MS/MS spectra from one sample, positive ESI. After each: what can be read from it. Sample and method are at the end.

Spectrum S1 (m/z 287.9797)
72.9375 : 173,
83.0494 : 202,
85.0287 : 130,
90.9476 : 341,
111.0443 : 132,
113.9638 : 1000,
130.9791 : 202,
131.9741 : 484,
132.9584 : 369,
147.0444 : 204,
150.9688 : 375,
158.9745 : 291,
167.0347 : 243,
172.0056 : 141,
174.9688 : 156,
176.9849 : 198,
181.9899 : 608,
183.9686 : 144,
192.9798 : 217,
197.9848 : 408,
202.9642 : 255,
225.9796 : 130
Likely inorganic or metal-containing ion. Confidence 0.80. Retention time: 0.4 min.

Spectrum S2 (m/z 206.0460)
56.9654 : 170,
57.0341 : 145 = C3H5O+,
69.0339 : 208 = C4H5O+,
73.0288 : 99 = C3H5O2+,
84.9599 : 167,
85.0286 : 176 = C4H5O2+,
86.0966 : 154 = C5H12N+,
97.0285 : 112 = C5H5O2+,
98.9754 : 305 = H3O4S+,
116.9861 : 196,
119.0180 : 93,
128.0233 : 89,
129.0308 : 132,
134.9967 : 86,
146.9723 : 511 = C2H4NaO4S+ loss of C3H9N,
149.0119 : 96,
153.0183 : 80,
160.0608 : 153,
161.0123 : 99,
177.0085 : 89,
179.0234 : 117,
206.0459 : 1000 = C5H13NNaO4S+ precursor
Tentative composition C5H13NNaO4S+. This scan alone may not settle the call. Confidence 0.77. Retention time: 0.3 min.
Structure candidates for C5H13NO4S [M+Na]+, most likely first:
0.33 choline sulfate, C[N+](C)(C)CCOS(=O)(=O)[O-]
0.67 other

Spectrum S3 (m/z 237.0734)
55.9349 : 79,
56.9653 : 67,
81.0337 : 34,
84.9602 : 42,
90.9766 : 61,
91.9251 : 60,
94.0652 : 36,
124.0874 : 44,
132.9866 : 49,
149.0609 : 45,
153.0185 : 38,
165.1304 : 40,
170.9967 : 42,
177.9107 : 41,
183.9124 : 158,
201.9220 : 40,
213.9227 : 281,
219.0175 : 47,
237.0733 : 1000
Likely inorganic or metal-containing ion. This scan alone may not settle the call. Confidence 0.78. Retention time: 0.4 min.

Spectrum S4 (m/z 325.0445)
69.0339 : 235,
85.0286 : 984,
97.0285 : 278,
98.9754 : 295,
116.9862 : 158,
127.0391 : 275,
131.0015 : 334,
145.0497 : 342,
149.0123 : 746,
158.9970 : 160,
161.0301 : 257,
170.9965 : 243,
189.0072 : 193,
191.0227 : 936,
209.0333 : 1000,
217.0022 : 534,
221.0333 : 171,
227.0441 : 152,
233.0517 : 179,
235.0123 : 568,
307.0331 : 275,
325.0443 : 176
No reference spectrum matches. Ranked ion formulas (unconfirmed): C7H19O10P2+ (96% of fragment height); C8H13N4O8S+ (100% of fragment height). If right, neutral C7H18O10P2, [M+H]+. If C7H19O10P2+: fragment formulas: 307.0331 C7H17O9P2+, 235.0123 C4H13O7P2+, 221.0333 C4H15O6P2+, 217.0022 C4H11O6P2+, 209.0333 C3H15O6P2+, 191.0227 C3H13O5P2+, 189.0072 C3H11O5P2+, 170.9965 C3H9O4P2+, 158.9970 C2H9O4P2+, 149.0123 CH11O4P2+, 145.0497 C6H9O4+, 131.0015 CH9O3P2+, 127.0391 C6H7O3+, 116.9862 H7O3P2+, 97.0285 C5H5O2+, 85.0286 C4H5O2+, 69.0339 C4H5O+. Losses from the precursor: H2O to 307.0331, C6H8O6 to 149.0123. Retention time: 0.3 min.

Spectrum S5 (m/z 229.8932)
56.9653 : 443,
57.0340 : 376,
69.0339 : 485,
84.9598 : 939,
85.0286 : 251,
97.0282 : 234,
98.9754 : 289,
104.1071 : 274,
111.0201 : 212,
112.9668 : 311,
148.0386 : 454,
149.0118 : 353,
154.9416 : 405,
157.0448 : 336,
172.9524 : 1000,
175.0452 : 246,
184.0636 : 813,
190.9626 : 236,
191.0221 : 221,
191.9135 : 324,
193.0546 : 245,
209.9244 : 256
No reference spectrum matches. Formula: undetermined. Retention time: 0.3 min.

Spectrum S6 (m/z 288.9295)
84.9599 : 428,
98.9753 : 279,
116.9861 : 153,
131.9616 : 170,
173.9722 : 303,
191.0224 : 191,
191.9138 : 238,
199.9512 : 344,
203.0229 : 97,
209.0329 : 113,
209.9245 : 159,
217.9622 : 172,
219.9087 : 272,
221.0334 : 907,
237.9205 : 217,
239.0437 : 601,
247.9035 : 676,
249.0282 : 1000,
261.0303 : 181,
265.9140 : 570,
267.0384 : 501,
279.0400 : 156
Likely inorganic or metal-containing ion. This scan alone may not settle the call. Confidence 0.78. Retention time: 0.3 min.

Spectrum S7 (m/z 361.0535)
57.0341 : 37,
61.0289 : 57 = C2H5O2+,
69.0339 : 93 = C4H5O+,
73.0288 : 44 = C3H5O2+,
81.0338 : 31,
85.0286 : 1000 = C4H5O2+,
86.0321 : 52,
91.0391 : 73 = C3H7O3+,
97.0285 : 253 = C5H5O2+,
99.0441 : 47 = C5H7O2+,
109.0286 : 67 = C6H5O2+,
127.0390 : 422 = C6H7O3+,
128.0422 : 39,
145.0497 : 684 = C6H9O4+,
146.0531 : 59,
163.0603 : 163 = C6H11O5+,
191.0061 : 67,
191.0382 : 52,
200.0440 : 34,
272.0654 : 75,
325.1132 : 25,
361.0562 : 32 = C12H18KO10+ precursor
Tentative composition C12H18KO10+. This ion alone may not settle the call. Confidence 0.64. Retention time: 0.3 min.

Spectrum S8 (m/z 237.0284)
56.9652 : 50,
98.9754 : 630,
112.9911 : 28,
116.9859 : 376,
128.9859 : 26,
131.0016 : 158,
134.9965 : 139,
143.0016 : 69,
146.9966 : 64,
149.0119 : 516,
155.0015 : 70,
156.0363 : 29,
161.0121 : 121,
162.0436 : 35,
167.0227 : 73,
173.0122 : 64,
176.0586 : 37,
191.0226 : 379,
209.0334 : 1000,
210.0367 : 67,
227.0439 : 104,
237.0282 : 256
Probably not a sample metabolite as such: calcium adduct ion, CaC6H13O7+. Confidence 0.93. Retention time: 0.3 min.

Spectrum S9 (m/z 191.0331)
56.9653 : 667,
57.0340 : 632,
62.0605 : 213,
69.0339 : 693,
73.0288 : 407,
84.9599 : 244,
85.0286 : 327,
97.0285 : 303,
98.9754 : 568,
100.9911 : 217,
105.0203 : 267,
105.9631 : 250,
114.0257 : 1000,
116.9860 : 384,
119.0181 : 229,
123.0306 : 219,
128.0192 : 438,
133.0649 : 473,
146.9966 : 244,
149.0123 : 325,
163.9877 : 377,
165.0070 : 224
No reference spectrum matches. Formula: undetermined. By mass alone: 85.0286 C4H5O2+, 73.0288 C3H5O2+, 69.0339 C4H5O+, 62.0605 C2H8NO+, 57.0340 C3H5O+. Retention time: 0.3 min.

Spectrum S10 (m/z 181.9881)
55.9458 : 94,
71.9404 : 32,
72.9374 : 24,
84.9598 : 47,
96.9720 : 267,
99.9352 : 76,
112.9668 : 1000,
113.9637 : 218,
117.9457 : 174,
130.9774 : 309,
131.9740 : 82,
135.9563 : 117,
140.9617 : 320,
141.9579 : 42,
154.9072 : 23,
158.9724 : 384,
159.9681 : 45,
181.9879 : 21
Likely inorganic or metal-containing ion. Confidence 0.80. Retention time: 0.2 min.

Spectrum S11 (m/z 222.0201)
56.9653 : 13,
57.0340 : 12 = C3H5O+,
69.0339 : 13 = C4H5O+,
84.9599 : 7,
85.0285 : 10 = C4H5O2+,
86.0966 : 121 = C5H12N+,
87.1000 : 8,
97.0286 : 10 = C5H5O2+,
98.9755 : 15 = H3O4S+,
101.0084 : 9,
104.1071 : 12,
119.0188 : 13,
131.0017 : 10,
139.0238 : 8,
149.0119 : 18,
157.0347 : 29,
162.9464 : 177 = C2H4KO4S+ loss of C3H9N,
163.9490 : 7,
175.0449 : 7,
193.0556 : 20,
211.0676 : 7,
222.0200 : 1000 = C5H13KNO4S+ precursor
Tentative composition C5H13KNO4S+. This spectrum alone may not be enough to confirm it. Confidence 0.64. Retention time: 0.3 min.
Structure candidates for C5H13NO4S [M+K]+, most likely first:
0.39 choline sulfate, C[N+](C)(C)CCOS(=O)(=O)[O-]
0.61 other

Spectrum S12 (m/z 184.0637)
56.9653 : 66,
57.0340 : 129 = C3H5O+,
69.0339 : 159 = C4H5O+,
72.9374 : 27,
84.9599 : 122,
86.0966 : 36,
98.9754 : 54 = H3O4S+ loss of C5H11N,
102.0151 : 25,
104.1071 : 1000 = C5H14NO+ loss of SO3,
105.0203 : 25,
105.1104 : 57,
111.0204 : 79,
113.9638 : 175,
114.0256 : 40,
116.9860 : 28,
120.0257 : 97,
129.0308 : 53,
131.9743 : 74,
141.9583 : 30,
159.9690 : 34,
161.0117 : 35,
184.0639 : 708 = C5H14NO4S+ precursor
[M+H]+ of C5H13NO4S; best candidate, uncertain: choline sulfate, C[N+](C)(C)CCOS(=O)(=O)[O-]. Confidence 0.61. Retention time: 0.3 min.
Structure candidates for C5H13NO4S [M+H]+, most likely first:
0.61 choline sulfate, C[N+](C)(C)CCOS(=O)(=O)[O-]
0.39 other

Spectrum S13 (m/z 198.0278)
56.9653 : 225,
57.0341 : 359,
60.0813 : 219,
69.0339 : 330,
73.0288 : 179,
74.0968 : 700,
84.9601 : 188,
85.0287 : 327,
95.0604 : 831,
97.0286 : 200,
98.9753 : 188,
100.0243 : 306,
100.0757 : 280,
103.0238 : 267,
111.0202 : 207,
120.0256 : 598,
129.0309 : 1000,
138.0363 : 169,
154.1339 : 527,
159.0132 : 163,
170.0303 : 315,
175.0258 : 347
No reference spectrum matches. Formula: undetermined. Retention time: 0.3 min.

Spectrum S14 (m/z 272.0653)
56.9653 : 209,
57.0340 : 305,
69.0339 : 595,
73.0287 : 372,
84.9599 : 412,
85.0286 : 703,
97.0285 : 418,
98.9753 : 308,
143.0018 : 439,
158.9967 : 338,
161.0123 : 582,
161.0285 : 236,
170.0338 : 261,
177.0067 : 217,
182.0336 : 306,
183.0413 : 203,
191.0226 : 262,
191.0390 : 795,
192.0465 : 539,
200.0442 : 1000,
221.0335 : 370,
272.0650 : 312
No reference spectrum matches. Formula: undetermined. By mass alone: 85.0286 C4H5O2+, 73.0287 C3H5O2+, 69.0339 C4H5O+, 57.0340 C3H5O+. Retention time: 0.3 min.

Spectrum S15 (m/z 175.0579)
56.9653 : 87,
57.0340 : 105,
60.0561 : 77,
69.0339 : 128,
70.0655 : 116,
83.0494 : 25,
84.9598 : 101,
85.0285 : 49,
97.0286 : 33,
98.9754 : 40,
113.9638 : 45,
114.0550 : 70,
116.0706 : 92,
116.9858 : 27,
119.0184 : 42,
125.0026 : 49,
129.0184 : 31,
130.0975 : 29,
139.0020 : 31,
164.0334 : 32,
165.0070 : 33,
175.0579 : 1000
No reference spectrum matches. Formula: undetermined. By mass alone: 70.0655 C4H8N+. Possible markers: 70.0655 (proline immonium). Retention time: 0.3 min.

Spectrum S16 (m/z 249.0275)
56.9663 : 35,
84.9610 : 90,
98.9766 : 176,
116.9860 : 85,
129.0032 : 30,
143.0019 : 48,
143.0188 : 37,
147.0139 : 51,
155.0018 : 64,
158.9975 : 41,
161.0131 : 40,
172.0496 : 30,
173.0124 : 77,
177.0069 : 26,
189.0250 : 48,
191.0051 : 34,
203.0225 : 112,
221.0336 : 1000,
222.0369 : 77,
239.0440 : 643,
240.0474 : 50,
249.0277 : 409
Probably not a sample metabolite as such: calcium adduct ion, CaC7H13O7+. Confidence 0.95. Retention time: 0.3 min.

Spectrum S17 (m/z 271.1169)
57.0340 : 101 = C3H5O+,
75.0443 : 33,
91.0540 : 38,
119.0490 : 178 = C8H7O+,
137.0598 : 1000 = C8H9O2+,
138.0630 : 81,
139.0499 : 122,
140.0342 : 33,
147.0441 : 761 = C9H7O2+,
148.0474 : 76,
151.0392 : 85 = C8H7O3+,
153.0184 : 104 = C7H5O4+,
179.0702 : 343 = C10H11O3+ loss of C3H8O3,
180.0735 : 39,
186.9925 : 39,
192.9107 : 72,
220.9051 : 35,
225.0045 : 42,
230.9812 : 80,
237.9940 : 86,
248.9915 : 121,
249.0188 : 224
Tentative composition C13H19O6+. Confidence 0.83. Retention time: 0.4 min.

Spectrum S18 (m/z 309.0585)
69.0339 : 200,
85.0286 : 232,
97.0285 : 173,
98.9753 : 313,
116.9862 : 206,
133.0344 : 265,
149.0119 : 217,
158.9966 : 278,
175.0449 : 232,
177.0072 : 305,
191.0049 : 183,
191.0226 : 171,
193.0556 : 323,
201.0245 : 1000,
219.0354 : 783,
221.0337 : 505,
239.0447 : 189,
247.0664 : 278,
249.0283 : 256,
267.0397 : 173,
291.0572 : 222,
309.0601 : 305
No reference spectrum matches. Formula: undetermined. By mass alone: 85.0286 C4H5O2+, 69.0339 C4H5O+. Retention time: 0.3 min.

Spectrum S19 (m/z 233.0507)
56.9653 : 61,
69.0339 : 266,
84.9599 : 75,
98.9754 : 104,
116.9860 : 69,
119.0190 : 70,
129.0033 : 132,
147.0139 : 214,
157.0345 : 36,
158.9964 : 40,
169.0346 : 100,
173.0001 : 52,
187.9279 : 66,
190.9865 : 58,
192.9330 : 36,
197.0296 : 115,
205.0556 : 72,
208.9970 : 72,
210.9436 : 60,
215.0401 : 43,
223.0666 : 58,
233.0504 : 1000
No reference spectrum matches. Formula: undetermined. Losses from the precursor: H2O to 215.0401, CO to 205.0556, 2 H2O to 197.0296, CH2O2 + H2O to 169.0346. Retention time: 0.3 min.

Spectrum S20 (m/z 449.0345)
165.0184 : 165 = C8H5O4+,
167.0339 : 32,
183.0287 : 248 = C8H7O5+,
193.0131 : 200 = C9H5O5+,
195.0284 : 59 = C9H7O5+,
211.0238 : 321 = C9H7O6+,
221.0082 : 484,
237.0034 : 88,
239.0188 : 100 = C10H7O7+,
329.0298 : 199 = C16H9O8+,
330.0300 : 39,
339.0142 : 102,
341.0301 : 63 = C17H9O8+,
357.0247 : 279 = C17H9O9+ loss of C2H4O4,
358.0298 : 35,
369.0248 : 120,
385.0190 : 910,
386.0218 : 176,
387.0343 : 39,
413.0143 : 1000,
414.0190 : 194,
431.0251 : 135 = C19H11O12+ loss of H2O
Tentative composition C19H13O13+. Confidence 0.83. Retention time: 0.3 min.

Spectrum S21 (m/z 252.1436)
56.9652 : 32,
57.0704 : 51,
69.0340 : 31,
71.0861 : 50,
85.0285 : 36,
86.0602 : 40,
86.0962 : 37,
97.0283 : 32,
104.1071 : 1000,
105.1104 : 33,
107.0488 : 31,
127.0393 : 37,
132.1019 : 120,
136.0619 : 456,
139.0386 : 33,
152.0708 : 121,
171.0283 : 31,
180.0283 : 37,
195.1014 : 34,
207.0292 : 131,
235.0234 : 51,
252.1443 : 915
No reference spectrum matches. Formula: undetermined. By mass alone: 104.1071 C5H14NO+, 71.0861 C5H11+, 57.0704 C4H9+. Possible markers: 104.1071 (choline). Retention time: 0.4 min.

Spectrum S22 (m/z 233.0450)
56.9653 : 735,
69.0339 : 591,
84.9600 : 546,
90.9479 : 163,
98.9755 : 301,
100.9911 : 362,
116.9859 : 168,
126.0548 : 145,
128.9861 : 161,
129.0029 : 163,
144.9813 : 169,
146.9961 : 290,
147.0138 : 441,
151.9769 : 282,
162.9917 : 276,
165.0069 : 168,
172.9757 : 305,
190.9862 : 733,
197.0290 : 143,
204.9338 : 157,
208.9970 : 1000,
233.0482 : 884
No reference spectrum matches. Formula: undetermined. By mass alone: 69.0339 C4H5O+. Retention time: 0.3 min.

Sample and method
Organism: Mus musculus
Instrument: Q Exactive
Preparation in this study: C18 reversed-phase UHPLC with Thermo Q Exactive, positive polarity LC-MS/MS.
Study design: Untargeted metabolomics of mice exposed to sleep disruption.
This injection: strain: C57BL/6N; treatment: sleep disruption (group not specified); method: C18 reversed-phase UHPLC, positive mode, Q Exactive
Project: ONR MouseStudy
Accession: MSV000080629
